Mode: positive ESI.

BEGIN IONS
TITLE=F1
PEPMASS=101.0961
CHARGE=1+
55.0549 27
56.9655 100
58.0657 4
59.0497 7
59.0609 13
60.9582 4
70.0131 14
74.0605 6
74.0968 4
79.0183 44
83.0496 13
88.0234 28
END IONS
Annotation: Best ion formula, uncertain: C6H13O+. This scan alone may not settle the call. Some main peaks are unassigned, so the spectrum may be mixed. tR 877 s.

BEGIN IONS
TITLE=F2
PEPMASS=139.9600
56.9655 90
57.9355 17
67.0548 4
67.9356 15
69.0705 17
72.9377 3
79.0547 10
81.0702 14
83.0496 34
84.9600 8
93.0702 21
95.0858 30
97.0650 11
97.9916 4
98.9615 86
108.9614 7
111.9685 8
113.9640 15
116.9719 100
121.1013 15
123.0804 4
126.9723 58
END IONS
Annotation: No confident formula. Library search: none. tR 875 s.

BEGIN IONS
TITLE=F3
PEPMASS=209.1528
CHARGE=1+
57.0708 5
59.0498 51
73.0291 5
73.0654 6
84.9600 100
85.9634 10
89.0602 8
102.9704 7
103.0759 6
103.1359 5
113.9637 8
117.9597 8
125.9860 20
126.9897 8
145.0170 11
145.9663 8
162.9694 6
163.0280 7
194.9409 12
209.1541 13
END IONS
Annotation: Ion formula C13H21O2+; adduct and structure open. This scan alone may not settle the call. Some main peaks are unassigned, so the spectrum may be mixed. tR 878 s.

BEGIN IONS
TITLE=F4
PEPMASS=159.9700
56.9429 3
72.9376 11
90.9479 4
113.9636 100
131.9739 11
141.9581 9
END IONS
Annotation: Likely inorganic or metal-containing ion. (p = 0.80). tR 876 s.

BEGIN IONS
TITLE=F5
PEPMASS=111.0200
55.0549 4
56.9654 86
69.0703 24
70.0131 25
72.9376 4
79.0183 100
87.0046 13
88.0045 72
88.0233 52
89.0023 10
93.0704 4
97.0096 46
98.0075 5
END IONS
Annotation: No confident formula. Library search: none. tR 877 s.

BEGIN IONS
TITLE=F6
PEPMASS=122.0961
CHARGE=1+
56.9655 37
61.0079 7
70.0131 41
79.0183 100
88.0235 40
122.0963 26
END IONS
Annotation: Ion formula C8H12N+; adduct and structure open. This scan alone may not settle the call. Some main peaks are unassigned, so the spectrum may be mixed. tR 877 s.

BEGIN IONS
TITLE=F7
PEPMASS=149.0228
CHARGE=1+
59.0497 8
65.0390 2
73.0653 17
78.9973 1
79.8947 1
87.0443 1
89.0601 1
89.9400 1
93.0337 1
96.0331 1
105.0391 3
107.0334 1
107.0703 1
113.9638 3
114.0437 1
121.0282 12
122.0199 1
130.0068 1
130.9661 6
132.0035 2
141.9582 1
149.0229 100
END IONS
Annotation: Ion formula C8H5O3+; adduct and structure open. This scan alone may not settle the call. tR 876 s.

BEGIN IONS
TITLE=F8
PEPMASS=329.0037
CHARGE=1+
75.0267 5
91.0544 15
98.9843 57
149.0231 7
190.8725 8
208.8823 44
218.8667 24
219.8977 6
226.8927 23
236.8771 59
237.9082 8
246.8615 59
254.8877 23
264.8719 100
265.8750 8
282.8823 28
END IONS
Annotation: Likely inorganic or metal-containing ion. (p = 0.80). tR 877 s.

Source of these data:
Listed for the study as a whole: Bacteria, Fungi
MS platform: Q Exactive Plus
Preparation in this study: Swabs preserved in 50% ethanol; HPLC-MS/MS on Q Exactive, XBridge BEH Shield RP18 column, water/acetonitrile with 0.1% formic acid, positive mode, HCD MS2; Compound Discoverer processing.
Material: building material coupon swab
Setting: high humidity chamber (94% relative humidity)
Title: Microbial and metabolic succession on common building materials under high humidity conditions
Keywords: metabolomics, built environment
